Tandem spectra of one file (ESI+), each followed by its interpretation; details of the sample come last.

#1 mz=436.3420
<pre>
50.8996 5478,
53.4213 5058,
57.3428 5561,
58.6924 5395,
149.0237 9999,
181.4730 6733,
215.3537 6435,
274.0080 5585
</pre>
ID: Tentative composition C26H46NO4+. Much of the strong signal is not assigned to this ion. Eluted at 461 s. Collision energy 30.

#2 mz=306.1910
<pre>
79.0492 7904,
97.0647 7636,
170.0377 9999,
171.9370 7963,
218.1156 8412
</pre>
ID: Tentative composition C14H28NO6+. This scan alone may not settle the call. Much of the strong signal is not assigned to this ion. Eluted at 463 s. Collision energy 30.

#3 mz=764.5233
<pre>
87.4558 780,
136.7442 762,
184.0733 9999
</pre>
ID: C43H75NO8P+; most likely C43H74NO8P as [M+H]+. No structure assigned. Class: Glycerophospholipids. This scan alone may not settle the call. Eluted at 461 s. Collision energy 30.
Peaks:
184.0733 C5H15NO4P+
Possible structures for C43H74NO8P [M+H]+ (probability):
CCC=CCC=CCC=CCC=CCCCCC(=O)OC(COC(=O)CCCCCCCC=CCC=CCCCCC)COP(=O)(O)OCCN(C)C 18%
not listed 82%

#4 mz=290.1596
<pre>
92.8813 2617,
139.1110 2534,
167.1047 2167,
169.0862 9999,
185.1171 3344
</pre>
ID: C13H24NO6+; most likely C13H20O6 as [M+NH4]+. No structure assigned. This scan alone may not settle the call. Eluted at 462 s. Collision energy 30.
Peaks:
185.1171 C10H17O3+
169.0862 C9H13O3+
139.1110 C9H15O+

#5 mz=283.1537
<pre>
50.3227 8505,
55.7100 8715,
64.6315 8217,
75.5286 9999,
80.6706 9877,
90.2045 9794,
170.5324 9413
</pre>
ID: Tentative composition C15H23O5+. Another ion of the same compound would help confirm this. Much of the strong signal is not assigned to this ion. The spectrum may be mixed. Eluted at 462 s. Collision energy 30.

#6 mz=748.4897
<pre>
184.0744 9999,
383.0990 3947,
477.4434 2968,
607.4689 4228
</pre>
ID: Ion formula C42H71NO8P+; adduct and structure open. This scan alone may not settle the call. Eluted at 463 s. Collision energy 30.

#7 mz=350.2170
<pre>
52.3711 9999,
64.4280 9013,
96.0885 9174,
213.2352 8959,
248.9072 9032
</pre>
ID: Tentative composition C16H32NO7+. Another ion of the same compound would help confirm this. Much of the strong signal is not assigned to this ion. Eluted at 461 s. Collision energy 30.

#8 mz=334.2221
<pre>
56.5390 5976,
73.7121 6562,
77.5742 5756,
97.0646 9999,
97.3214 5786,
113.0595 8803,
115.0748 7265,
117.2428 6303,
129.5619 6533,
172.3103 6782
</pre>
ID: Tentative composition C16H32NO6+. Much of the strong signal is not assigned to this ion. The spectrum may be mixed. Eluted at 461 s. Collision energy 30.

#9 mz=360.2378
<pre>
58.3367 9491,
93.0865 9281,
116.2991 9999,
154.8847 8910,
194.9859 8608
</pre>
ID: Tentative composition C18H34NO6+. This scan alone may not settle the call. Much of the strong signal is not assigned to this ion. The spectrum may be mixed. Eluted at 463 s. Collision energy 30.

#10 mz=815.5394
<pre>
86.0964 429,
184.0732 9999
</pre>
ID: Likely the lipid PE 42:9 (C47H76NO8P, [M+H]+). What was isolated is the M+1 isotope of that ion. The spectrum may be mixed. Eluted at 461 s. Collision energy 30.

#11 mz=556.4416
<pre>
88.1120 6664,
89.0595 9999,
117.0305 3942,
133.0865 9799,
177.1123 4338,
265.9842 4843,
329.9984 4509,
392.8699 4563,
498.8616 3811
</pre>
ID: Tentative composition C28H62NO9+. Eluted at 463 s. Collision energy 30.
Peaks:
177.1123 C8H17O4+
133.0865 C6H13O3+
89.0595 C4H9O2+

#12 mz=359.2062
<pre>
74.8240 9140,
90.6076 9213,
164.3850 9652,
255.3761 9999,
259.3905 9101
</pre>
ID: Tentative composition C18H31O7+. Another ion of the same compound would help confirm this. Much of the strong signal is not assigned to this ion. Eluted at 462 s. Collision energy 30.

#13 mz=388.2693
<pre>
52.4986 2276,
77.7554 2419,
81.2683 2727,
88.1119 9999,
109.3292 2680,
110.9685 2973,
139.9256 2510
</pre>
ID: Tentative composition C20H38NO6+. This scan alone may not settle the call. Much of the strong signal is not assigned to this ion. Eluted at 463 s. Collision energy 30.

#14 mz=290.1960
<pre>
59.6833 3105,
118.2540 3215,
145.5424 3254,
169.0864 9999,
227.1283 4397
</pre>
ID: Tentative composition C14H28NO5+. This scan alone may not settle the call. Much of the strong signal is not assigned to this ion. The spectrum may be mixed. Eluted at 461 s. Collision energy 30.

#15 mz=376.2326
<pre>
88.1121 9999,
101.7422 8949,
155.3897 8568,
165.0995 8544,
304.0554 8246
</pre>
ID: Tentative composition C18H34NO7+. This scan alone may not settle the call. Much of the strong signal is not assigned to this ion. Eluted at 461 s. Collision energy 30.

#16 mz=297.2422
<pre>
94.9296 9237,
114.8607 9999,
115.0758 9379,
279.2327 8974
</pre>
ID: C18H33O3+; most likely C18H32O3 as [M+H]+. No structure assigned. Much of the strong signal is not assigned to this ion. The spectrum may be mixed. Eluted at 463 s. Collision energy 30.

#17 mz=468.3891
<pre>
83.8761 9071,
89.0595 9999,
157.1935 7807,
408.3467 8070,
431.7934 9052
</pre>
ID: Tentative composition C24H54NO7+. This scan alone may not settle the call. Much of the strong signal is not assigned to this ion. Eluted at 461 s. Collision energy 30.

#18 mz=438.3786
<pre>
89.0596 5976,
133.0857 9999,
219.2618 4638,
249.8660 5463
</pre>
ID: Tentative composition C23H52NO6+. This scan alone may not settle the call. The spectrum may be mixed. Eluted at 461 s. Collision energy 30.

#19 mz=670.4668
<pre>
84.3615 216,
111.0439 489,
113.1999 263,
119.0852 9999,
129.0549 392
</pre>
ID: Tentative composition C40H64NO7+. This scan alone may not settle the call. Eluted at 464 s. Collision energy 30.
Peaks:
119.0852 C9H11+
111.0439 C6H7O2+

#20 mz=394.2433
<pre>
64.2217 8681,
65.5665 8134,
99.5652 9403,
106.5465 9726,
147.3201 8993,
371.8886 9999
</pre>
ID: Tentative composition C18H36NO8+. Another ion of the same compound would help confirm this. Much of the strong signal is not assigned to this ion. The spectrum may be mixed. Eluted at 463 s. Collision energy 30.

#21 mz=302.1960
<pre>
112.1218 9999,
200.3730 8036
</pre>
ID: Tentative composition C15H28NO5+. This scan alone may not settle the call. Much of the strong signal is not assigned to this ion. Eluted at 464 s. Collision energy 30.

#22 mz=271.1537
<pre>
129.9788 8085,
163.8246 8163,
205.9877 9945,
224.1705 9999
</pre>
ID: Tentative composition C14H23O5+. Another ion of the same compound would help confirm this. Much of the strong signal is not assigned to this ion. Eluted at 463 s. Collision energy 30.

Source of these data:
Species: Caenorhabditis elegans
Acquired on: Thermo Orbitrap ID-X Tribrid
This injection: method: positive mode lipidomics, C18; genotype: osm-8(dr170) ptr-23(dr180) double mutant; time: day 1 adult; material: whole worms (day 1 adults); medium: NGM plates with OP50, 51 mM NaCl; chromatography: Reversed phase; Thermo Accucore Vanquish C18+ UHPLC (100 x 2.1mm, 1.5um)
Data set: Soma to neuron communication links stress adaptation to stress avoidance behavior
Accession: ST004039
